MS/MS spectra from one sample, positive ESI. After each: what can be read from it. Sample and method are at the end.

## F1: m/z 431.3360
312.297 | 27%
311.294 | 100% (C20H39O2+ (C4H8O4 lost))
166.085 | 11%
120.079 | 8%
107.074 | 4%
Tentatively 2-[2-(2-octadecanoyloxyethoxy)ethoxy]acetic acid, CCCCCCCCCCCCCCCCCC(=O)OCCOCCOCC(=O)O or a related isomer (C24H46O6, [M+H]+). Eluted at 8.0 min.
Chance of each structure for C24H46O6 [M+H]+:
- 2-[2-(2-octadecanoyloxyethoxy)ethoxy]acetic acid, CCCCCCCCCCCCCCCCCC(=O)OCCOCCOCC(=O)O (0.63)
- Sorbitan stearate, CCCCCCCCCCCCCCCCCC(=O)OCC(O)C1OCC(O)C1O (0.13)
- none of these (0.24)

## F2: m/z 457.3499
457.352 | 100% (C26H49O6+ precursor)
455.328 | 5%
455.254 | 6%
454.322 | 6%
400.314 | 6%
397.236 | 5%
311.294 | 53% (C20H39O2+ (C6H10O4 lost))
247.244 | 9%
209.185 | 8%
195.076 | 7%
191.090 | 11% (C8H15O5+)
181.123 | 8%
169.071 | 8%
166.082 | 42%
133.079 | 11%
93.064 | 7%
Tentative composition C26H49O6+. This scan alone may not settle the call. Eluted at 8.1 min.

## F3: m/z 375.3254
375.325 | 83% (C25H43O2+ precursor)
373.342 | 8%
373.227 | 5%
357.067 | 7%
355.272 | 6%
333.277 | 6% (C22H37O2+ (C3H6 lost))
312.298 | 6%
288.014 | 6%
267.266 | 7% (C18H35O+ (C7H8O lost))
249.182 | 7% (C16H25O2+ (C9H18 lost))
227.206 | 9%
195.111 | 6%
187.016 | 10%
177.128 | 9% (C12H17O+ (C13H26O lost))
151.073 | 7%
137.060 | 15%
123.043 | 100% (C7H7O2+)
85.100 | 9%
Tentative composition C25H43O2+. Eluted at 8.3 min.
Chance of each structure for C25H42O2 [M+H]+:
- 16-methylheptadecyl benzoate, CC(C)CCCCCCCCCCCCCCCOC(=O)c1ccccc1 (0.06)
- 2-(4,8,12-trimethyltridecyl)-3,4-dihydro-2H-chromen-6-ol, CC(C)CCCC(C)CCCC(C)CCCC1CCc2cc(O)ccc2O1 (0.05)
- CCC=CCCCCCCCCCCCCCCCc1ccc(O)c(O)c1 (in silico) (0.04)
- none of these (0.85)

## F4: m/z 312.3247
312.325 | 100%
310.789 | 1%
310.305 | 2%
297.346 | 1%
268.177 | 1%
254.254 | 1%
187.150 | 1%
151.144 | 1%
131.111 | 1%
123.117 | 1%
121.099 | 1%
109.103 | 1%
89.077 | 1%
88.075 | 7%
The ion is C20H42NO+. This scan alone may not settle the call. Eluted at 8.0 min.

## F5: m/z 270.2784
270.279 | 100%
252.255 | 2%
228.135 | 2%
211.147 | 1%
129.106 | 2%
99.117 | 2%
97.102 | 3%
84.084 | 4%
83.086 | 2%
Tentative composition C17H36NO+. Eluted at 8.1 min.

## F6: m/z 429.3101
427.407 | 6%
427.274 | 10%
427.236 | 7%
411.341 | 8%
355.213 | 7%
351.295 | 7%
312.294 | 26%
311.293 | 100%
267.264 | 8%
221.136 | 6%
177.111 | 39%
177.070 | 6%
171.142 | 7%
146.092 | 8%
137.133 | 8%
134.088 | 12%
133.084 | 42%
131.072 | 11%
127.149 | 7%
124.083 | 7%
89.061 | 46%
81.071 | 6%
Tentative composition C26H41N2O3+. This scan alone may not settle the call. Eluted at 7.9 min.

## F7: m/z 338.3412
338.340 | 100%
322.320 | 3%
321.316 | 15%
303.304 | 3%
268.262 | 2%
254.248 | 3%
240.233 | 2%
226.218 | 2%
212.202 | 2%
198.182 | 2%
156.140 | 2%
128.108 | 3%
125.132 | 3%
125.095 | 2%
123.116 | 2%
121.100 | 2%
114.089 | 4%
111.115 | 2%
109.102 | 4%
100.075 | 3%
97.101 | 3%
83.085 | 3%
The ion is C22H44NO+. Eluted at 8.3 min.

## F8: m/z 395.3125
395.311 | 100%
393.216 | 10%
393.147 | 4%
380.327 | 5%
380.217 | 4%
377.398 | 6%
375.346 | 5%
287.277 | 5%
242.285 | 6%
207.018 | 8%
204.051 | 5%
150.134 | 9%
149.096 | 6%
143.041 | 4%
The ion is C22H44NaO4+. Another ion of the same compound would help confirm this. Eluted at 8.2 min.

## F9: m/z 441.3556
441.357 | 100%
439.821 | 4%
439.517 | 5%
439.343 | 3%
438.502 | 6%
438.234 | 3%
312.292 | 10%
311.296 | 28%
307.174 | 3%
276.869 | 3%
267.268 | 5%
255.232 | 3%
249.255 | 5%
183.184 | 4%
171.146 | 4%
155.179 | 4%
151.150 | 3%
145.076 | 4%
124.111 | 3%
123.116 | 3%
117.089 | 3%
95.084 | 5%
Tentative composition C26H49O5+. This scan alone may not settle the call. Eluted at 7.9 min.

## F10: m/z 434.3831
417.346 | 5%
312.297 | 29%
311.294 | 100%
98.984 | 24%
The ion is C24H52NO5+. Much of the strong signal is not assigned to this ion. Eluted at 8.2 min.

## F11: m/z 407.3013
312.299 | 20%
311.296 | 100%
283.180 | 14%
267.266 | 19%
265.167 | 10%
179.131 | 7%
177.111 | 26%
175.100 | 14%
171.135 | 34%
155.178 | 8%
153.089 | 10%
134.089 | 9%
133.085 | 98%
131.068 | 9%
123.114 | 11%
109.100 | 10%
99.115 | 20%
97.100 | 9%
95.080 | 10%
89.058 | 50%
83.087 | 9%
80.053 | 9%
Tentative composition C21H43O7+. This scan alone may not settle the call. Eluted at 7.9 min.

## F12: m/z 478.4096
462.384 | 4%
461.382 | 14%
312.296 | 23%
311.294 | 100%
The ion is C26H56NO6+. Much of the strong signal is not assigned to this ion. Eluted at 8.1 min.

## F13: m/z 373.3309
312.297 | 26%
311.294 | 100% (C20H39O2+ (C2H6O2 lost))
267.270 | 15%
123.120 | 4%
95.084 | 4%
C22H45O4+; most likely C22H44O4 as [M+H]+. No structure assigned. This scan alone may not settle the call. Eluted at 8.2 min.
Chance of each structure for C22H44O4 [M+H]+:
- 2-(2-hydroxyethoxy)ethyl octadecanoate, CCCCCCCCCCCCCCCCCC(=O)OCCOCCO (0.30)
- 2-(2-hydroxyethoxy)ethyl 16-methylheptadecanoate, CC(C)CCCCCCCCCCCCCCC(=O)OCCOCCO (0.17)
- 2-(2-hydroxyethoxy)ethyl 2-octyldecanoate, CCCCCCCCC(CCCCCCCC)C(=O)OCCOCCO (0.03)
- none of these (0.50)

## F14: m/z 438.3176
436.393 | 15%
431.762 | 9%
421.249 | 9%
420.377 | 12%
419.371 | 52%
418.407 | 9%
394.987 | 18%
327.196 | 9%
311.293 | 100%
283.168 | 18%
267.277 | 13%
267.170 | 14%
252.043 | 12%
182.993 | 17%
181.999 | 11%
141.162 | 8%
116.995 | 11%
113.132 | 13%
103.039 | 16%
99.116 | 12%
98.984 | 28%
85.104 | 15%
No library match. No confident formula. By mass alone: 141.162 C10H21+, 113.132 C8H17+, 103.039 C4H7O3+, 99.116 C7H15+. Eluted at 7.9 min.

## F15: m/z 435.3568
433.272 | 4%
419.389 | 5%
417.370 | 4%
415.352 | 3%
312.296 | 6%
311.292 | 23%
310.126 | 4%
284.272 | 3%
283.263 | 4%
282.138 | 3%
278.280 | 3%
267.169 | 5% (C12H28O4P+ (C12H24 lost))
234.980 | 3%
211.988 | 4%
198.987 | 3%
177.999 | 5%
166.094 | 4%
151.146 | 4%
135.103 | 3%
116.991 | 6%
98.983 | 100% (H4O4P+)
85.099 | 3%
C24H52O4P+; most likely C24H51O4P as [M+H]+. No structure assigned. This scan alone may not settle the call. Eluted at 8.2 min.
Chance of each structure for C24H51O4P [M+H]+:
- Tris(2-ethylhexyl)phosphate, CCCCC(CC)COP(=O)(OCC(CC)CCCC)OCC(CC)CCCC (0.30)
- trioctyl phosphate, CCCCCCCCOP(=O)(OCCCCCCCC)OCCCCCCCC (0.06)
- none of these (0.64)

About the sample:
Organism or sample type: Homo sapiens
MS platform: maXis impact HD
Material: stool (fecal swab)
Method: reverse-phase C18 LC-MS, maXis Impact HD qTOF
Extract: 90% ethanol-water
Title: American Gut Phase 1 - Metabolomics
Keywords: human, stool, fecal, metabolome
